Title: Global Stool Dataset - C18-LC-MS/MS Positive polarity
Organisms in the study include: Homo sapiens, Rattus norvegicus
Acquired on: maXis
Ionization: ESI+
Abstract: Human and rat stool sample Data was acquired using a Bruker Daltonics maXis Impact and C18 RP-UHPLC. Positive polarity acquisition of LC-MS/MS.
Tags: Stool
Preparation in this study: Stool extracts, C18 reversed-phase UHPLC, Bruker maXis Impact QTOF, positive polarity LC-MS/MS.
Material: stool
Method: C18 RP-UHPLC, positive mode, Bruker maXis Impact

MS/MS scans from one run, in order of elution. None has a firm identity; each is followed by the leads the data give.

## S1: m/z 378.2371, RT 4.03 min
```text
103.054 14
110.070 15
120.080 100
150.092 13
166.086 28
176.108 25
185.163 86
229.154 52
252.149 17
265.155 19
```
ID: Tentative composition C20H32N3O4+.
Peak formulas, by exact mass: 103.054 = C8H7+; 110.070 = C5H8N3+; 120.080 = C8H10N+; 150.092 = C9H12NO+; 166.086 = C9H12NO2+; 176.108 = C11H14NO+; 185.163 = C10H21N2O+ (C10H11NO3 lost); 229.154 = C11H21N2O3+ (C9H11NO lost)
Chance of each structure for C20H31N3O4 [M+H]+: Val-Leu-Phe, CC(C)CC(NC(=O)C(N)C(C)C)C(=O)NC(Cc1ccccc1)C(=O)O, p=15%; Val-Ile-Phe, CCC(C)C(NC(=O)C(N)C(C)C)C(=O)NC(Cc1ccccc1)C(=O)O, p=13%; Ile-Val-Phe, CCC(C)C(N)C(=O)NC(C(=O)NC(Cc1ccccc1)C(=O)O)C(C)C, p=10%; Val-Phe-Leu, CC(C)CC(NC(=O)C(Cc1ccccc1)NC(=O)C(N)C(C)C)C(=O)O, p=4%; Leu-Val-Phe, CC(C)CC(N)C(=O)NC(C(=O)NC(Cc1ccccc1)C(=O)O)C(C)C, p=4%; other, p=54%

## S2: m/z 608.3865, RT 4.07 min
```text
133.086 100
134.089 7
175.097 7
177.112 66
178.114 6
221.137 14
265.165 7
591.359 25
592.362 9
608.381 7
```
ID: Likely HO-PEG13-OH, OCCOCCOCCOCCOCCOCCOCCOCCOCCOCCOCCOCCOCCO (C26H54O14, [M+NH4]+).
Peak formulas, by exact mass: 133.086 = C6H13O3+ from *CCOCCOCCO; 175.097 = C8H15O4+; 177.112 = C8H17O4+ from *CCOCCOCCOCCO; 221.137 = C10H21O5+ from *CCOCCOCCOCCOCCO; 265.165 = C12H25O6+ from *CCOCCOCCOCCOCCOCCO; 591.359 = C26H55O14+ (NH3 lost); 608.381 = C26H58NO14+ (precursor)
Chance of each structure for C26H54O14 [M+NH4]+: HO-PEG13-OH, OCCOCCOCCOCCOCCOCCOCCOCCOCCOCCOCCOCCOCCO, p=73%; other, p=27%

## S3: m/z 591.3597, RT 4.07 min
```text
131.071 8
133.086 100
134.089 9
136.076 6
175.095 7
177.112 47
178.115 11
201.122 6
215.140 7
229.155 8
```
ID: [M+H]+ of C26H54O14; best candidate, uncertain: HO-PEG13-OH, OCCOCCOCCOCCOCCOCCOCCOCCOCCOCCOCCOCCOCCO.
Peak formulas, by exact mass: 131.071 = C6H11O3+; 133.086 = C6H13O3+; 175.095 = C8H15O4+; 177.112 = C8H17O4+
Chance of each structure for C26H54O14 [M+H]+: HO-PEG13-OH, OCCOCCOCCOCCOCCOCCOCCOCCOCCOCCOCCOCCOCCO, p=57%; other, p=43%

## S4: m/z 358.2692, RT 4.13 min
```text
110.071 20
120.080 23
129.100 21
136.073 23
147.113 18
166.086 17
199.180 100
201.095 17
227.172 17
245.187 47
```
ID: Tentative composition C18H36N3O4+. This scan alone may not settle the call.
Peak formulas, by exact mass: 110.071 = C5H8N3+; 120.080 = C8H10N+; 129.100 = C6H13N2O+; 147.113 = C6H15N2O2+; 166.086 = C9H12NO2+ (C9H24N2O2 lost); 199.180 = C11H23N2O+ (C7H13NO3 lost); 227.172 = C12H23N2O2+ (C6H13NO2 lost)
Chance of each structure for C18H35N3O4 [M+H]+: Leu-leu-leu, CC(C)CC(N)C(=O)NC(CC(C)C)C(=O)NC(CC(C)C)C(=O)O, p=18%; Leu-Ile-Ile, CCC(C)C(NC(=O)C(NC(=O)C(N)CC(C)C)C(C)CC)C(=O)O, p=13%; Ile-Ile-Ile, CCC(C)C(N)C(=O)NC(C(=O)NC(C(=O)O)C(C)CC)C(C)CC, p=8%; Leu-Leu-Ile, CCC(C)C(NC(=O)C(CC(C)C)NC(=O)C(N)CC(C)C)C(=O)O, p=6%; Ile-Leu-Leu, CCC(C)C(N)C(=O)NC(CC(C)C)C(=O)NC(CC(C)C)C(=O)O, p=3%; other, p=52%

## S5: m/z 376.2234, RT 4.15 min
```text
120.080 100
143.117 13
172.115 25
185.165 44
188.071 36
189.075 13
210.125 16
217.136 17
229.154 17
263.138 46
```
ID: Tentative composition C20H30N3O4+. This scan alone may not settle the call.
Peak formulas, by exact mass: 120.080 = C8H10N+; 143.117 = C7H15N2O+; 185.165 = C10H21N2O+ (C10H9NO3 lost); 188.071 = C11H10NO2+ (C9H20N2O2 lost); 229.154 = C11H21N2O3+ (C9H9NO lost); 263.138 = C14H19N2O3+ (C6H11NO lost)
Chance of each structure for C20H29N3O4 [M+H]+: Phe-Pro-Ile, CCC(C)C(NC(=O)C1CCCN1C(=O)C(N)Cc1ccccc1)C(=O)O, p=13%; CC(C)C(NC(=O)C1CCN(C(=O)C(N)Cc2ccccc2)CC1)C(=O)O, p=11%; Leu-Phe-Pro, CC(C)CC(N)C(=O)NC(Cc1ccccc1)C(=O)N1CCCC1C(=O)O, p=3%; other, p=73%

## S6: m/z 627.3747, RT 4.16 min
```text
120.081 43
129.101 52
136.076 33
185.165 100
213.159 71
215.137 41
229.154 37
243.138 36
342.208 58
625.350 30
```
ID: Tentative composition C29H51N6O9+. This spectrum alone may not be enough to confirm it.
Peak formulas, by exact mass: 120.081 = C8H10N+; 129.101 = C6H13N2O+; 136.076 = C8H10NO+; 185.165 = C10H21N2O+; 213.159 = C11H21N2O2+; 215.137 = C10H19N2O3+; 229.154 = C11H21N2O3+
Chance of each structure for C29H50N6O9 [M+H]+: CCC(C)C(NC(=O)C1CCCN1C(=O)C(N)C(C)C)C(=O)NC(C(=O)N1CCCC1C(=O)NC(C(=O)O)C(C)O)C(C)O, p=13%; other, p=87%

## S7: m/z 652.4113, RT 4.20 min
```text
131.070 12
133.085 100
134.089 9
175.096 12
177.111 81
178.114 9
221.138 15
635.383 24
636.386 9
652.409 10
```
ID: [M+NH4]+ of C28H58O15; best candidate, uncertain: HO-PEG14-OH, OCCOCCOCCOCCOCCOCCOCCOCCOCCOCCOCCOCCOCCOCCO.
Peak formulas, by exact mass: 131.070 = C6H11O3+; 133.085 = C6H13O3+; 175.096 = C8H15O4+; 177.111 = C8H17O4+; 221.138 = C10H21O5+; 635.383 = C28H59O15+ (NH3 lost); 652.409 = C28H62NO15+ (precursor)
Chance of each structure for C28H58O15 [M+NH4]+: HO-PEG14-OH, OCCOCCOCCOCCOCCOCCOCCOCCOCCOCCOCCOCCOCCOCCO, p=52%; other, p=48%

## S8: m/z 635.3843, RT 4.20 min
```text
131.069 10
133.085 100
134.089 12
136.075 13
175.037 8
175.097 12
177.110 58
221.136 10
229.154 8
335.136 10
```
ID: Likely HO-PEG14-OH, OCCOCCOCCOCCOCCOCCOCCOCCOCCOCCOCCOCCOCCOCCO (C28H58O15, [M+H]+). Likely class: Organooxygen compounds.
Peak formulas, by exact mass: 131.069 = C6H11O3+; 133.085 = C6H13O3+ from *CCOCCOCCO; 175.037 = C10H7O3+; 175.097 = C8H15O4+; 177.110 = C8H17O4+ from *CCOCCOCCOCCO; 221.136 = C10H21O5+ from *CCOCCOCCOCCOCCO; 335.136 = C14H23O9+
Chance of each structure for C28H58O15 [M+H]+: HO-PEG14-OH, OCCOCCOCCOCCOCCOCCOCCOCCOCCOCCOCCOCCOCCOCCO, p=85%; COC(COCCO)COCC(COCC(COCC(COCC(COCC(COCCO)OC)OC)OC)OC)OC, p=4%; other, p=11%

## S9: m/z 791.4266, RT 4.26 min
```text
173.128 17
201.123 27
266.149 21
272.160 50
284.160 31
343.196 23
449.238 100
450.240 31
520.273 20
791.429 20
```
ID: Tentatively CC(NC(=O)C(NC(=O)C(N)C(C)O)C(C)C)C(=O)NC(C)C(=O)N1CCCC1C(=O)NC(CO)C(=O)NC(C(=O)NC(Cc1ccccc1)C(=O)O)C(C)C or a related isomer (C37H58N8O11, [M+H]+).
Peak formulas, by exact mass: 173.128 = C8H17N2O2+; 201.123 = C9H17N2O3+; 266.149 = C13H20N3O3+; 791.429 = C37H59N8O11+ (precursor)
Chance of each structure for C37H58N8O11 [M+H]+: CC(NC(=O)C(NC(=O)C(N)C(C)O)C(C)C)C(=O)NC(C)C(=O)N1CCCC1C(=O)NC(CO)C(=O)NC(C(=O)NC(Cc1ccccc1)C(=O)O)C(C)C, p=39%; other, p=61%

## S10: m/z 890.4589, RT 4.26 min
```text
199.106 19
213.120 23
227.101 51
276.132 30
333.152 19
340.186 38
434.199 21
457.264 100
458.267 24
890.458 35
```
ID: C41H64N9O13+; most likely C41H63N9O13 as [M+H]+. No structure assigned.

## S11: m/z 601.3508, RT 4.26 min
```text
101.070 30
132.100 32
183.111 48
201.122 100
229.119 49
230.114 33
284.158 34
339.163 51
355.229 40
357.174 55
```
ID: C27H49N6O9+; most likely C27H48N6O9 as [M+H]+. No structure assigned. This scan alone may not settle the call.
Peak formulas, by exact mass: 101.070 = C4H9N2O+; 201.122 = C9H17N2O3+

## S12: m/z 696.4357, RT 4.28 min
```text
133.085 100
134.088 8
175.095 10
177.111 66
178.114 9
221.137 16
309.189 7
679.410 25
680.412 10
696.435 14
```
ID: [M+NH4]+ of C30H62O16; best candidate, uncertain: HO-PEG15-OH, OCCOCCOCCOCCOCCOCCOCCOCCOCCOCCOCCOCCOCCOCCOCCO.
Peak formulas, by exact mass: 133.085 = C6H13O3+; 175.095 = C8H15O4+; 177.111 = C8H17O4+; 221.137 = C10H21O5+; 309.189 = C14H29O7+; 679.410 = C30H63O16+ (NH3 lost); 696.435 = C30H66NO16+ (precursor)
Chance of each structure for C30H62O16 [M+NH4]+: HO-PEG15-OH, OCCOCCOCCOCCOCCOCCOCCOCCOCCOCCOCCOCCOCCOCCOCCO, p=70%; other, p=30%

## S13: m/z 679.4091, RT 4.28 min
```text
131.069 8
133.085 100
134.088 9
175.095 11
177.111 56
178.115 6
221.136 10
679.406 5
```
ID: [M+H]+ of C30H62O16; best candidate, uncertain: HO-PEG15-OH, OCCOCCOCCOCCOCCOCCOCCOCCOCCOCCOCCOCCOCCOCCOCCO. Likely class: Organooxygen compounds.
Peak formulas, by exact mass: 131.069 = C6H11O3+; 133.085 = C6H13O3+; 175.095 = C8H15O4+; 177.111 = C8H17O4+; 221.136 = C10H21O5+; 679.406 = C30H63O16+ (precursor)
Chance of each structure for C30H62O16 [M+H]+: HO-PEG15-OH, OCCOCCOCCOCCOCCOCCOCCOCCOCCOCCOCCOCCOCCOCCOCCO, p=60%; other, p=40%

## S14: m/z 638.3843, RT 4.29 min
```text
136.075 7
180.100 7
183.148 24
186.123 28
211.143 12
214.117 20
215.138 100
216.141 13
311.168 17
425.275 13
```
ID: C30H52N7O8+; most likely C30H51N7O8 as [M+H]+. No structure assigned.
Peak formulas, by exact mass: 136.075 = C8H10NO+; 183.148 = C10H19N2O+; 186.123 = C8H16N3O2+; 211.143 = C11H19N2O2+; 214.117 = C9H16N3O3+; 215.138 = C10H19N2O3+

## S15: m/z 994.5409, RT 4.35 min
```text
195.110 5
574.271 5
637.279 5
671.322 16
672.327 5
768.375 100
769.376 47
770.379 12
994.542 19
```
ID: Tentative composition C46H76N9O15+.

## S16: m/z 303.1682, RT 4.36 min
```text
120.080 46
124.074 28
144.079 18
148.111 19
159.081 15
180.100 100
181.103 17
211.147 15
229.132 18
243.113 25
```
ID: Tentative composition C17H23N2O3+. This scan alone may not settle the call.
Peak formulas, by exact mass: 120.080 = C8H10N+ (C9H13NO3 lost); 124.074 = C7H10NO+ (C10H13NO2 lost); 144.079 = C10H10N+ (C7H13NO3 lost); 148.111 = C10H14N+ (C7H9NO3 lost); 159.081 = C11H11O+ (C6H12N2O2 lost); 180.100 = C10H14NO2+ (C7H9NO lost); 211.147 = C16H19+ (CH4N2O3 lost); 229.132 = C14H17N2O+ (C3H6O2 lost); 243.113 = C14H15N2O2+ (C3H8O lost)

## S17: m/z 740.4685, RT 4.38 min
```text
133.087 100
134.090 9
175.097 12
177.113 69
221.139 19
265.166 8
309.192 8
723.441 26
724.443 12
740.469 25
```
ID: Likely HO-PEG16-OH, OCCOCCOCCOCCOCCOCCOCCOCCOCCOCCOCCOCCOCCOCCOCCOCCO or a close isomer (C32H66O17, [M+NH4]+).
Peak formulas, by exact mass: 133.087 = C6H13O3+; 175.097 = C8H15O4+; 177.113 = C8H17O4+; 221.139 = C10H21O5+; 265.166 = C12H25O6+; 723.441 = C32H67O17+ (NH3 lost); 740.469 = C32H70NO17+ (precursor)
Chance of each structure for C32H66O17 [M+NH4]+: HO-PEG16-OH, OCCOCCOCCOCCOCCOCCOCCOCCOCCOCCOCCOCCOCCOCCOCCOCCO, p=40%; other, p=60%

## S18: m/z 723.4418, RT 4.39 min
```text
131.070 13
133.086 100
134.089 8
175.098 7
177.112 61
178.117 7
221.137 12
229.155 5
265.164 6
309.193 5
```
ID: Likely HO-PEG16-OH, OCCOCCOCCOCCOCCOCCOCCOCCOCCOCCOCCOCCOCCOCCOCCOCCO (C32H66O17, [M+H]+). This scan alone may not settle the call.
Peak formulas, by exact mass: 131.070 = C6H11O3+; 133.086 = C6H13O3+ from *CCOCCOCCO; 177.112 = C8H17O4+ from *CCOCCOCCOCCO; 221.137 = C10H21O5+ from *CCOCCOCCOCCOCCO; 265.164 = C12H25O6+ from *CCOCCOCCOCCOCCOCCO; 309.193 = C14H29O7+ from *CCOCCOCCOCCOCCOCCOCCO
Chance of each structure for C32H66O17 [M+H]+: HO-PEG16-OH, OCCOCCOCCOCCOCCOCCOCCOCCOCCOCCOCCOCCOCCOCCOCCOCCO, p=79%; other, p=21%

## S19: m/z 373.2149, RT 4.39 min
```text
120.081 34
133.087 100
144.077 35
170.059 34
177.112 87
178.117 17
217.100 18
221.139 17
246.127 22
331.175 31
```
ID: Tentative composition C21H29N2O4+. This scan alone may not settle the call.
Peak formulas, by exact mass: 120.081 = C8H10N+; 170.059 = C11H8NO+; 246.127 = C18H16N+ (C3H13NO4 lost)

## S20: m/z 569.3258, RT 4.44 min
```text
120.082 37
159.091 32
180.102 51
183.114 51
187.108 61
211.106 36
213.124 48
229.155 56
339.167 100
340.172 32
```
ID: C26H45N6O8+; most likely C26H44N6O8 as [M+H]+. No structure assigned. This scan alone may not settle the call.
Peak formulas, by exact mass: 120.082 = C8H10N+; 159.091 = C10H11N2+; 180.102 = C10H14NO2+; 183.114 = C9H15N2O2+; 187.108 = C8H15N2O3+; 211.106 = C10H15N2O3+; 213.124 = C10H17N2O3+; 229.155 = C11H21N2O3+; 339.167 = C15H23N4O5+

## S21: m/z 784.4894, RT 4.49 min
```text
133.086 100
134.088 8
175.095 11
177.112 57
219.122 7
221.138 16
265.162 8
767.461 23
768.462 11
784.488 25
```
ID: Likely HO-PEG17-OH, OCCOCCOCCOCCOCCOCCOCCOCCOCCOCCOCCOCCOCCOCCOCCOCCOCCO (C34H70O18, [M+NH4]+).
Peak formulas, by exact mass: 133.086 = C6H13O3+ from *CCOCCOCCO; 175.095 = C8H15O4+; 177.112 = C8H17O4+ from *CCOCCOCCOCCO; 219.122 = C10H19O5+; 221.138 = C10H21O5+ from *CCOCCOCCOCCOCCO; 265.162 = C12H25O6+ from *CCOCCOCCOCCOCCOCCO; 767.461 = C34H71O18+ (NH3 lost); 784.488 = C34H74NO18+ (precursor)
Chance of each structure for C34H70O18 [M+NH4]+: HO-PEG17-OH, OCCOCCOCCOCCOCCOCCOCCOCCOCCOCCOCCOCCOCCOCCOCCOCCOCCO, p=74%; other, p=26%

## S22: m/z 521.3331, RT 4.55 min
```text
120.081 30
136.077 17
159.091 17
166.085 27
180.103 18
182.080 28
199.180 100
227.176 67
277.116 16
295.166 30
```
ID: Tentative composition C27H45N4O6+. This scan alone may not settle the call.
Peak formulas, by exact mass: 120.081 = C8H10N+; 136.077 = C8H10NO+; 159.091 = C10H11N2+; 166.085 = C9H12NO2+; 180.103 = C10H14NO2+; 182.080 = C9H12NO3+; 199.180 = C11H23N2O+; 227.176 = C12H23N2O2+; 295.166 = C15H23N2O4+

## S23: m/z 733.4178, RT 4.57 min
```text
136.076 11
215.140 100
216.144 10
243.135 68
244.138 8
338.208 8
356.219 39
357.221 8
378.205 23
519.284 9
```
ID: C36H57N6O10+; most likely C36H56N6O10 as [M+H]+. No structure assigned.
Peak formulas, by exact mass: 136.076 = C8H10NO+

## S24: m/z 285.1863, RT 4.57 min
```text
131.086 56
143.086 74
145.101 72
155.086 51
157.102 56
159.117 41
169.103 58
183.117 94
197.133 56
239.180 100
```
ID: Tentative composition C19H25O2+.
Peak formulas, by exact mass: 131.086 = C10H11+ (C9H14O2 lost); 143.086 = C11H11+ (C8H14O2 lost); 145.101 = C11H13+ (C8H12O2 lost); 155.086 = C12H11+ (C7H14O2 lost); 157.102 = C12H13+ (C7H12O2 lost); 159.117 = C12H15+ (C7H10O2 lost); 183.117 = C14H15+ (C5H10O2 lost); 197.133 = C15H17+ (C4H8O2 lost); 239.180 = C18H23+ (CH2O2 lost)

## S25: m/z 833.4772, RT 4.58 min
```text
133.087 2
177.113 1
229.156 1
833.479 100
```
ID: [M+Na]+ of C36H74O19; best candidate, uncertain: OCCOCCOCCOCCOCCOCCOCCOCCOCCOCCOCCOCCOCCOCCOCCOCCOCCOCCO. Likely class: Organooxygen compounds. Another ion of the same compound would help confirm this.
Peak formulas, by exact mass: 133.087 = C6H13O3+; 177.113 = C8H17O4+

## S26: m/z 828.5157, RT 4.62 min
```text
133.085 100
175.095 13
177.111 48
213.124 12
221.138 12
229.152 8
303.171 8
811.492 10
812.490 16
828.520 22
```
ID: Likely OCCOCCOCCOCCOCCOCCOCCOCCOCCOCCOCCOCCOCCOCCOCCOCCOCCOCCO (C36H74O19, [M+NH4]+).
Peak formulas, by exact mass: 133.085 = C6H13O3+ from *CCOCCOCCO; 175.095 = C8H15O4+; 177.111 = C8H17O4+ from *CCOCCOCCOCCO; 221.138 = C10H21O5+ from *CCOCCOCCOCCOCCO; 303.171 = C22H23O+; 811.492 = C36H75O19+ (NH3 lost); 812.490 = C35H74NO19+ (CH4 lost); 828.520 = C36H78NO19+ (precursor)
Chance of each structure for C36H74O19 [M+NH4]+: OCCOCCOCCOCCOCCOCCOCCOCCOCCOCCOCCOCCOCCOCCOCCOCCOCCOCCO, p=73%; other, p=27%

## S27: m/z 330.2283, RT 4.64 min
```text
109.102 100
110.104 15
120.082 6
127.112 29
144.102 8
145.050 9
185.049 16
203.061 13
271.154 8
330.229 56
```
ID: Tentative composition C17H32NO5+. This scan alone may not settle the call.
Peak formulas, by exact mass: 109.102 = C8H13+; 120.082 = C8H10N+; 127.112 = C8H15O+; 144.102 = C7H14NO2+ (C10H18O3 lost); 145.050 = C6H9O4+ (C11H23NO lost); 271.154 = C14H23O5+ (C3H9N lost); 330.229 = C17H32NO5+ (precursor)

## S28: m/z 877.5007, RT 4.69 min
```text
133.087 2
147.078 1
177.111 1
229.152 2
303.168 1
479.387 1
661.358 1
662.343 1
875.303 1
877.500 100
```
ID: C38H78NaO20+; most likely C38H78O20 as [M+Na]+. No structure assigned. Another ion of the same compound would help confirm this.
Peak formulas, by exact mass: 133.087 = C6H13O3+; 177.111 = C8H17O4+; 661.358 = C29H57O16+; 877.500 = C38H78NaO20+ (precursor)

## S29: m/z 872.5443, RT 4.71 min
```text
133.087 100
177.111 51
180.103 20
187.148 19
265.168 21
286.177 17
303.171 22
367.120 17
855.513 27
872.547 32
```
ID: Tentative composition C38H82NO20+.
Peak formulas, by exact mass: 133.087 = C6H13O3+; 177.111 = C8H17O4+; 180.103 = C10H14NO2+; 187.148 = C14H19+; 286.177 = C18H24NO2+; 303.171 = C22H23O+; 855.513 = C38H79O20+ (NH3 lost); 872.547 = C38H82NO20+ (precursor)

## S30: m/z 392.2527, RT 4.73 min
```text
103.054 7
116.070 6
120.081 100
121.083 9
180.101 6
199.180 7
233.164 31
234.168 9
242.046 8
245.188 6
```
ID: C21H34N3O4+; most likely C21H33N3O4 as [M+H]+. No structure assigned.
Peak formulas, by exact mass: 103.054 = C8H7+; 116.070 = C5H10NO2+; 120.081 = C8H10N+; 180.101 = C10H14NO2+; 199.180 = C11H23N2O+ (C10H11NO3 lost); 233.164 = C14H21N2O+ (C7H13NO3 lost)
Chance of each structure for C21H33N3O4 [M+H]+: Phe-Leu-Ile, CCC(C)C(NC(=O)C(CC(C)C)NC(=O)C(N)Cc1ccccc1)C(=O)O, p=21%; Phe-Ile-Ile, CCC(C)C(NC(=O)C(NC(=O)C(N)Cc1ccccc1)C(C)CC)C(=O)O, p=17%; Phe-Leu-Leu, CC(C)CC(NC(=O)C(CC(C)C)NC(=O)C(N)Cc1ccccc1)C(=O)O, p=14%; Phe-Ile-Leu, CCC(C)C(NC(=O)C(N)Cc1ccccc1)C(=O)NC(CC(C)C)C(=O)O, p=5%; other, p=43%

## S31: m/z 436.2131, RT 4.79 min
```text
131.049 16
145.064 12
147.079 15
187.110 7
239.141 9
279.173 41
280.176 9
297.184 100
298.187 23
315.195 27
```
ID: Tentative composition C23H34NO5S+.
Peak formulas, by exact mass: 131.049 = C9H7O+; 145.064 = C10H9O+; 147.079 = C10H11O+; 187.110 = C13H15O+; 239.141 = C17H19O+ (C6H15NO4S lost); 279.173 = C20H23O+ (C3H11NO4S lost); 297.184 = C20H25O2+ (C3H9NO3S lost)

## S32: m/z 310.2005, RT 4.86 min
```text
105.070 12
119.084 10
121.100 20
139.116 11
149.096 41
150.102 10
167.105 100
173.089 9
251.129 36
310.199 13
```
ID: Tentative composition C17H28NO4+.
Peak formulas, by exact mass: 105.070 = C8H9+; 119.084 = C9H11+ (C8H17NO4 lost); 121.100 = C9H13+ (C8H15NO4 lost); 149.096 = C10H13O+ (C7H15NO3 lost); 167.105 = C10H15O2+ (C7H13NO2 lost); 251.129 = C14H19O4+ (C3H9N lost); 310.199 = C17H28NO4+ (precursor)

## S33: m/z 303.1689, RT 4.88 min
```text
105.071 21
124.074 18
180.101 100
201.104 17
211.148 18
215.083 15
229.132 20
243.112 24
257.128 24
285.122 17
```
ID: Tentative composition C17H23N2O3+. This scan alone may not settle the call.
Peak formulas, by exact mass: 105.071 = C8H9+ (C9H14N2O3 lost); 124.074 = C7H10NO+ (C10H13NO2 lost); 180.101 = C10H14NO2+ (C7H9NO lost); 201.104 = C12H13N2O+ (C5H10O2 lost); 211.148 = C16H19+ (CH4N2O3 lost); 215.083 = C12H11N2O2+ (C5H12O lost); 229.132 = C14H17N2O+ (C3H6O2 lost); 243.112 = C14H15N2O2+ (C3H8O lost); 257.128 = C15H17N2O2+ (C2H6O lost)

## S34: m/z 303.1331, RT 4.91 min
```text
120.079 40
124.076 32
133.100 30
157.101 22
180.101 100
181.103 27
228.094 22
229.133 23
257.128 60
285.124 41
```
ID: Tentative composition C16H19N2O4+.
Peak formulas, by exact mass: 120.079 = C8H10N+ (C8H9NO4 lost); 124.076 = C7H10NO+ (C9H9NO3 lost); 133.100 = C10H13+ (C6H6N2O4 lost); 157.101 = C12H13+ (C4H6N2O4 lost); 180.101 = C10H14NO2+ (C6H5NO2 lost); 229.133 = C14H17N2O+ (C2H2O3 lost); 257.128 = C15H17N2O2+ (CH2O2 lost); 285.124 = C16H17N2O3+ (H2O lost)
